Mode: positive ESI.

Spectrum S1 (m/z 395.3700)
(159.1186, 100) "C12H15+"
(395.3709, 79) "precursor"
(145.1033, 62) "C11H13+"
(133.1010, 53) "C10H13+"
(147.1165, 52) "C11H15+"
(131.0860, 35) "C10H11+"
(199.1495, 32) "C15H19+"
(95.0881, 27)
(213.1654, 22) "C16H21+"
(105.0718, 21) "C8H9+"
(157.1016, 21) "C12H13+"
(173.1365, 20)
(119.0884, 18)
(195.1232, 16)
(137.1350, 15)
(227.1838, 15)
(149.1340, 15) "C11H17+"
(185.1331, 14) "C14H17+"
(123.1172, 14) "C9H15+"
(255.2107, 14) "C19H27+"
(146.1087, 14)
(109.1021, 13) "C8H13+"
Annotation: Ion C29H47+, likely [M+H-2H2O]+ of C29H50O2; structure open. Class: Steroids and steroid derivatives. (p = 0.88). Observed at 467 s.

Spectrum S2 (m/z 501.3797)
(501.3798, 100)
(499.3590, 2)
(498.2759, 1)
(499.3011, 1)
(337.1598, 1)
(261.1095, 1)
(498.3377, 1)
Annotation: Best ion formula, uncertain: C26H54NaO7+. Another ion of the same compound would help confirm this. Observed at 483 s.

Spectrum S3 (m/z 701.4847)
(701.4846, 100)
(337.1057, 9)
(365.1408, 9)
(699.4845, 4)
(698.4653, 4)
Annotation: Best ion formula, uncertain: C36H70NaO11+. This scan alone may not settle the call. Observed at 514 s.

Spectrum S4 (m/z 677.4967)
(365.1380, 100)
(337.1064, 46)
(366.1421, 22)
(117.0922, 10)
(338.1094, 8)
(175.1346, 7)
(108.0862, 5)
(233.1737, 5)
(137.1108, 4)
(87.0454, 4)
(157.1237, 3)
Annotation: Ranked ion formulas (unconfirmed): C38H70NaO8+ (78% of fragment height). Observed at 539 s.

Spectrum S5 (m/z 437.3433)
(437.3435, 100) "precursor"
(419.3344, 3) "C30H43O+ (H2O lost)"
(173.1340, 2) "C13H17+"
(420.3475, 2)
(423.3698, 1)
(119.0887, 1)
(149.0968, 1) "C10H13O+"
(229.1955, 1) "C17H25+"
(135.1183, 1) "C10H15+"
Annotation: The ion is C30H45O2+. This scan alone may not settle the call. (p = 0.93). Observed at 532 s.

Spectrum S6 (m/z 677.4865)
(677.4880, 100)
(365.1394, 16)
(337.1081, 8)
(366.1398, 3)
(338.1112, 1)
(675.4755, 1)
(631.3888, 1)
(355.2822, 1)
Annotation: Best ion formula, uncertain: C34H70NaO11+. Another ion of the same compound would help confirm this. Observed at 466 s.

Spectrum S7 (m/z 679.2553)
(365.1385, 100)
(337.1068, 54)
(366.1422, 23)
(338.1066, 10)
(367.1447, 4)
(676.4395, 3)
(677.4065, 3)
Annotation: Ranked ion formulas (unconfirmed): C40H39O10+ (82% of fragment height). Observed at 529 s.

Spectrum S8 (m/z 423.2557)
(180.9918, 100) "C4H6O6P+"
(152.9967, 49) "C3H6O5P+"
(162.9810, 32) "C4H4O5P+"
(199.0024, 17)
(134.9859, 10) "C3H4O4P+"
(237.0555, 5) "C8H14O6P+"
(181.9953, 4)
Annotation: Best ion formula, uncertain: C20H40O7P+. This scan alone may not settle the call. (p = 0.68). Observed at 453 s.
Chance of each structure for C20H39O7P [M+H]+: dibutyl 2-dibutoxyphosphorylbutanedioate, CCCCOC(=O)CC(C(=O)OCCCC)P(=O)(OCCCC)OCCCC, p=0.33; other, p=0.67

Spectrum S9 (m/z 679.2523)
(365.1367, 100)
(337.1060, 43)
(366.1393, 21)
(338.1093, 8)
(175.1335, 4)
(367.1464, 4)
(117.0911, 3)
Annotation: Ranked ion formulas (unconfirmed): C40H39O10+ (84% of fragment height). Observed at 536 s.

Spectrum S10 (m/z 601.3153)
(601.3156, 100) "precursor"
(315.0993, 40)
(545.2529, 17) "C24H43NaO10P+ (C4H8 lost)"
(527.2413, 17) "C24H41NaO9P+ (C4H10O lost)"
(259.0363, 16)
(179.0696, 13)
(499.2471, 11)
(471.1785, 9) "C20H33NaO9P+"
(316.1018, 5)
(546.2556, 5)
(501.2619, 4)
(528.2464, 4)
(443.1838, 4) "C19H33NaO8P+"
(500.2496, 3)
(445.1990, 3)
(177.0305, 2)
(472.1827, 2)
(371.1276, 2)
(427.1887, 1)
(197.0799, 1)
(489.1904, 1)
Annotation: Ion C28H51NaO10P+, likely [M+Na]+ of C28H51O10P; structure open. This scan alone may not settle the call. (p = 0.78). Observed at 494 s.

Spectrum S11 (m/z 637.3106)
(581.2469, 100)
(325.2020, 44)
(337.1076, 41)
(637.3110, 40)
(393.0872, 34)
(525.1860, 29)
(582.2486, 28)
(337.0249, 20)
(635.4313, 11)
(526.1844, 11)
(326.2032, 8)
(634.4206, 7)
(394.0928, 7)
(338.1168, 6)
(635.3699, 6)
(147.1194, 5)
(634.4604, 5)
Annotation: Losses from the precursor: C4H8 to 581.2469. Ranked ion formulas (unconfirmed): C29H49O15+ (81% of fragment height). Observed at 499 s.

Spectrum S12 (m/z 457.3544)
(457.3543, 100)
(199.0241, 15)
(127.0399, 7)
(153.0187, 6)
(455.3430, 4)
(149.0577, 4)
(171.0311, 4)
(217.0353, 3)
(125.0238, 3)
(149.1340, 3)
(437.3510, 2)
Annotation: Losses from the precursor: HF to 437.3510. Small ions: 149.1340 C11H17+. Observed at 495 s.

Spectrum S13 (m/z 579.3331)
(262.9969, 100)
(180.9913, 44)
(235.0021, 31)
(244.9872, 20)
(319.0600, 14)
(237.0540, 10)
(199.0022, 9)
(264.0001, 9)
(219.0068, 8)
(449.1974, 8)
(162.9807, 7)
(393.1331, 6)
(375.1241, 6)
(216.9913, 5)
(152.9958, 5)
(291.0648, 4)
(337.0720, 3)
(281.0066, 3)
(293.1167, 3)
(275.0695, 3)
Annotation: Best ion formula, uncertain: C28H52O10P+. This scan alone may not settle the call. Observed at 494 s.

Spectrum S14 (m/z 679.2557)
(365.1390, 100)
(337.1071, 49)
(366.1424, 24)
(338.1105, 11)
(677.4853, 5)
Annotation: Ranked ion formulas (unconfirmed): C40H39O10+ (84% of fragment height). Observed at 491 s.

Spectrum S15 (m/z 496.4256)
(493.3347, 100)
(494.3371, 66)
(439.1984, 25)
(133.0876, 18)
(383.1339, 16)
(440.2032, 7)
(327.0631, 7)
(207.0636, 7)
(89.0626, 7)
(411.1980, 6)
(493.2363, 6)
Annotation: Best ion formula, uncertain: C26H58NO7+. This scan alone may not settle the call. Some main peaks are unassigned, so the spectrum may be mixed. Observed at 480 s.

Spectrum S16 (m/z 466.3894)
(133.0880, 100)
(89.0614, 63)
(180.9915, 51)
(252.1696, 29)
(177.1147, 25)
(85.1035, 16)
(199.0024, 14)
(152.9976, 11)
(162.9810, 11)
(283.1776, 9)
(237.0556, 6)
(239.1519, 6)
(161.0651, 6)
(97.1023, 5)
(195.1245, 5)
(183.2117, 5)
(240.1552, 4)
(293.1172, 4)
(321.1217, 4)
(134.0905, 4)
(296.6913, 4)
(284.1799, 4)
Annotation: Small ions: 97.1023 C7H13+, 89.0614 C4H9O2+. Commonly read as 89.0614 (polyethylene glycol unit), though other structures fit. Observed at 450 s.

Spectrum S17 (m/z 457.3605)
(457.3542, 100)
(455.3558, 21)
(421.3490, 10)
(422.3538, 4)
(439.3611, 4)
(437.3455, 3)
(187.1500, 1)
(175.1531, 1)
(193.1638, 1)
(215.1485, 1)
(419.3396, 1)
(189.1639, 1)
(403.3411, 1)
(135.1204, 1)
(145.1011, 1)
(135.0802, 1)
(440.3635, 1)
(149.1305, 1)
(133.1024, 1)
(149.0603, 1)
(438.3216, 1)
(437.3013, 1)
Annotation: Best ion formula, uncertain: C30H47O3+. What was isolated is the M+2 isotope of that ion. (p = 0.68). Observed at 484 s.

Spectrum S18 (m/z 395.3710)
(145.1026, 100) "C11H13+"
(159.1185, 100) "C12H15+"
(395.3701, 62) "precursor"
(133.1026, 50) "C10H13+"
(147.1171, 43) "C11H15+"
(95.0875, 35) "C7H11+"
(131.0855, 27) "C10H11+"
(157.1014, 24) "C12H13+"
(173.1343, 23) "C13H17+"
(199.1502, 23) "C15H19+"
(135.1181, 22) "C10H15+"
(81.0719, 19) "C6H9+"
(161.1333, 19) "C12H17+"
(105.0709, 18) "C8H9+"
(213.1640, 18) "C16H21+"
(123.1188, 17) "C9H15+"
(107.0857, 17) "C8H11+"
(119.0856, 17) "C9H11+"
(143.0871, 15) "C11H11+"
(121.1024, 15) "C9H13+"
(109.1031, 15) "C8H13+"
(185.1337, 14) "C14H17+"
Annotation: Best ion formula, uncertain: C29H47+. Class: Steroids and steroid derivatives. (p = 0.88). Observed at 472 s.
Chance of each structure: Ikshusterol, CCC(CCC(C)C1CCC2C3C(O)C=C4CC(O)CCC4(C)C3CCC12C)C(C)C as [M+H-2H2O]+, p=0.19; Stigmast-4-ene-3,6-diol, CCC(CCC(C)C1CCC2C3CC(O)C4=CC(O)CCC4(C)C3CCC12C)C(C)C as [M+H-2H2O]+, p=0.04; CCC(CCC(C)C1CCC2C3C=CC4=CC=CCC4(C)C3CCC12C)C(C)C as [M+H]+, p=0.04; other, p=0.73

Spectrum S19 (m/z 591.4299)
(411.3653, 100) "C29H47O+"
(589.4327, 38)
(412.3694, 32)
(429.3759, 4) "C29H49O2+"
(413.3716, 4)
Annotation: Ion C35H59O7+, likely [M+H]+ of C35H58O7; structure open. This scan alone may not settle the call. (p = 0.86). Observed at 479 s.
Chance of each structure for C35H58O7 [M+H]+: CCC(CCC(C)C1CCC2C3C(=O)C=C4CC(OC5OC(CO)C(O)C(O)C5O)CCC4(C)C3CCC12C)C(C)C, p=0.38; other, p=0.62

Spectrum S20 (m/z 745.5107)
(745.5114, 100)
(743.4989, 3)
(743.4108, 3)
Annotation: The ion is C38H74NaO12+. Another ion of the same compound would help confirm this. Observed at 508 s.

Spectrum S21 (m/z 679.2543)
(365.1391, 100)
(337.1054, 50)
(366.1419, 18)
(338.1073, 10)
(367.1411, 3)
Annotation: Ranked ion formulas (unconfirmed): C40H39O10+ (91% of fragment height). Observed at 531 s.

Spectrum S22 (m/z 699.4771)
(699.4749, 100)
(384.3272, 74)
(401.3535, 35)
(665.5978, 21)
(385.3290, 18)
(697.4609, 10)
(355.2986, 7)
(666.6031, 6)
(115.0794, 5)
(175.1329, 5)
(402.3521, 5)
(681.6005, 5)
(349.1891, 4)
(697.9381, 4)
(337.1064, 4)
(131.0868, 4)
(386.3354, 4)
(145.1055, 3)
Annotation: Tentatively the lipid PC 30:4 (C38H68NO8P, [M+H]+). What was isolated is the M+1 isotope of that ion. (p = 0.55). Observed at 549 s.

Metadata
Sample origin: Homo sapiens
Mass spectrometer: maXis
Preparation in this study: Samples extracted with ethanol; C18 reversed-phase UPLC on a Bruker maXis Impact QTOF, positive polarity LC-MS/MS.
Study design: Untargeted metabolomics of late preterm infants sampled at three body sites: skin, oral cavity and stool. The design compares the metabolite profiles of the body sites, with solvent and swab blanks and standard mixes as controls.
Clinical group: healthy late preterm infant
Method: C18 RP-UPLC maXis Impact positive mode
Material: skin swab
Repository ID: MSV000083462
